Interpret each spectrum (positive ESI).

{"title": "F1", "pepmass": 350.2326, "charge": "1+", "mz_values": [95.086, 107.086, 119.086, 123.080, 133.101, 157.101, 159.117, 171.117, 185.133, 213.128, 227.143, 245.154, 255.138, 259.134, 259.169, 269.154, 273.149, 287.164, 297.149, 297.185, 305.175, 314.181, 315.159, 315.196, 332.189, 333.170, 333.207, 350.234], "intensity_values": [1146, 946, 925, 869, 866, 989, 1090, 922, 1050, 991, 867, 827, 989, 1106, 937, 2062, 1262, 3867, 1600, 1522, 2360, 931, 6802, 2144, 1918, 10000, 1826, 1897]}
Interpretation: C20H32NO4+; most likely C20H28O4 as [M+NH4]+. No structure assigned. RT = 449 s

{"title": "F2", "pepmass": 466.1191, "charge": "1+", "mz_values": [83.049, 83.086, 91.054, 115.054, 149.096, 166.078, 170.963, 182.963, 193.101, 204.093, 210.958, 217.911, 231.884, 246.994, 262.137, 285.011, 307.150, 321.010, 322.171, 323.026, 337.005, 343.051, 365.037, 393.103, 403.089, 421.099, 449.094], "intensity_values": [639, 369, 3284, 337, 943, 820, 954, 392, 368, 1315, 2432, 329, 384, 2791, 355, 773, 500, 682, 814, 583, 589, 649, 725, 560, 731, 10000, 971], "ion": ["C5H7O+", "", "C7H7+", "", "C10H13O+", "", "C2H4ClN2O3S+", "", "", "", "C4H4ClN2O4S+", "", "", "", "", "", "", "C14H10ClN2O3S+", "", "C14H12ClN2O3S+", "C14H10ClN2O4S+", "C14H16ClN2O4S+", "", "C19H22ClN2O3S+", "C20H20ClN2O3S+", "C20H22ClN2O4S+", "C21H22ClN2O5S+"]}
Interpretation: Ion formula probably C21H25ClN3O5S+. RT = 592 s.
Possible structures for C21H24ClN3O5S [M+H]+ (probability): NC(=O)C1CCN(C(=O)COc2ccc(S(=O)(=O)NCc3ccccc3)cc2Cl)CC1, p=0.18; other, p=0.82

{"title": "F3", "pepmass": 386.2116, "charge": "1+", "mz_values": [83.050, 91.054, 103.054, 131.049, 149.096, 167.086, 191.086, 193.101, 205.101, 241.101, 243.117, 245.135, 249.127, 250.136, 257.097, 257.132, 263.143, 267.118, 285.127, 295.112, 308.155, 313.195, 323.180, 333.166, 341.190, 351.175, 369.184, 386.214], "intensity_values": [537, 3945, 428, 4644, 1019, 4250, 1004, 464, 1246, 883, 894, 550, 404, 438, 829, 554, 955, 823, 1100, 866, 488, 905, 945, 740, 10000, 645, 4114, 860], "ion": ["C5H7O+", "C7H7+", "C8H7+", "C9H7O+", "C10H13O+", "C13H11+", "C15H11+", "C15H13+", "C16H13+", "C19H13+", "C19H15+", "", "C18H17O+", "", "C19H13O+", "C20H17+", "C19H19O+", "C21H15+", "C21H17O+", "", "", "C24H25+", "C25H23+", "", "C25H25O+", "C26H23O+", "C26H25O2+", "precursor"]}
Interpretation: Ion formula probably C26H28NO2+. RT = 565 s

{"title": "F4", "pepmass": 579.2804, "charge": "1+", "mz_values": [184.888, 249.005, 341.053, 353.266, 573.211, 579.278], "intensity_values": [372, 447, 464, 10000, 381, 1047], "ion": ["", "C6H10NaO7S+", "C11H17O10S+", "C19H38NaO4+", "", "precursor"]}
Interpretation: Likely the lipid SQMG 16:0 (C25H48O11S, [M+Na]+). RT = 637 s

{"title": "F5", "pepmass": 220.1696, "charge": "1+", "mz_values": [91.054, 111.044, 143.086, 145.088, 160.112, 161.059, 165.141, 188.107, 195.046, 202.159, 220.170], "intensity_values": [285, 204, 209, 488, 562, 278, 155, 3672, 249, 3376, 10000], "ion": ["C7H7+", "", "C11H11+", "C10H11N+•", "C11H14N+", "", "", "", "", "C14H20N+", "precursor"]}
Interpretation: C14H22NO+; most likely C14H21NO as [M+H]+. No structure assigned. RT = 268 s.
Possible structures for C14H21NO [M+H]+ (probability): N-Ethylhexedrone, CCCCC(NCC)C(=O)c1ccccc1, p=0.13; 1-(3-amino-5,6,7,8-tetrahydronaphthalen-2-yl)butan-1-ol, CCCC(O)c1cc2c(cc1N)CCCC2, p=0.06; 4-Meap, CCCC(NCC)C(=O)c1ccc(C)cc1, p=0.06; other, p=0.75

{"title": "F6", "pepmass": 301.1546, "mz_values": [107.085, 119.086, 121.101, 123.080, 133.101, 143.086, 145.101, 157.101, 159.117, 171.117, 185.133, 187.112, 195.116, 199.112, 213.127, 227.143, 241.097, 241.122, 241.158, 242.105, 255.174, 257.129, 265.159, 283.142, 283.170, 284.158, 286.131, 301.153], "intensity_values": [447, 433, 363, 367, 463, 447, 509, 497, 513, 602, 403, 437, 404, 463, 438, 451, 904, 509, 489, 688, 563, 863, 471, 927, 1089, 696, 1302, 10000], "ion": ["C8H11+", "C9H11+", "C9H13+", "C8H11O+", "C10H13+", "C11H11+", "C11H13+", "C12H13+", "C12H15+", "C13H15+", "C14H17+", "C13H15O+", "C15H15+", "C14H15O+", "C15H17O+", "C16H19O+", "C14H13N2O2+", "C16H17O2+", "", "C14H14N2O2+•", "", "C15H17N2O2+", "", "", "", "", "C16H18N2O3+•", "precursor"]}
Interpretation: Ion formula probably C17H21N2O3+. RT = 451 s

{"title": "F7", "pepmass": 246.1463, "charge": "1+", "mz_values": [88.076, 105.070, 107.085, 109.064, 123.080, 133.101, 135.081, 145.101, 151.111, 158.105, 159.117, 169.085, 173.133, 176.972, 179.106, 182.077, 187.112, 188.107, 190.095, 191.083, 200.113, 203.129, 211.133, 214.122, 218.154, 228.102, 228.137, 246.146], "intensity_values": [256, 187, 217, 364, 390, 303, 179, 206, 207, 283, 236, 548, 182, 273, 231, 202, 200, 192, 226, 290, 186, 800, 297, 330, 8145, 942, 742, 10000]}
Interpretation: The ion is C13H21NNaO2+. This ion alone may not settle the call. RT = 484 s

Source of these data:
Source given for the study: environmental samples
Mass spectrometer: Q Exactive
Study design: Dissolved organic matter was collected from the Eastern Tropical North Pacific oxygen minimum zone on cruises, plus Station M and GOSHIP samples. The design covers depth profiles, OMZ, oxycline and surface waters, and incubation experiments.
Setting: oxycline
Extract: solid phase extraction (PPL), methanol
Method: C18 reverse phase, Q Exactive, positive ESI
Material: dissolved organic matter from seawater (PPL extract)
Title: Lab ETNP 2017 and 2018
